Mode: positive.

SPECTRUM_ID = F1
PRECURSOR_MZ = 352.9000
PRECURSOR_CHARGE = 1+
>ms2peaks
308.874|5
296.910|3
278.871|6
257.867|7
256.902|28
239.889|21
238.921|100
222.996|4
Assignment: Reads as inorganic or metal-containing ion. Retention time: 1.3 min.

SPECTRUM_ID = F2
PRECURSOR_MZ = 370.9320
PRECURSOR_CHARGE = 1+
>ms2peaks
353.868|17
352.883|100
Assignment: Reads as inorganic or metal-containing ion. Retention time: 1.3 min.

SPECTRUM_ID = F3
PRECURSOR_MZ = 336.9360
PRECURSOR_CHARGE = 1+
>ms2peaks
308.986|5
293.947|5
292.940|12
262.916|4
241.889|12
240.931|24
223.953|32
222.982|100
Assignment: Reads as inorganic or metal-containing ion. Retention time: 1.3 min.

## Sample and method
Organism: Trichophyton erinacei
Acquired on: Orbitrap Fusion
Strain: IMI 101051
Extract: HP-20 resin, acetone eluate
Medium: Sabouraud dextrose broth
Material: culture broth extract
Project: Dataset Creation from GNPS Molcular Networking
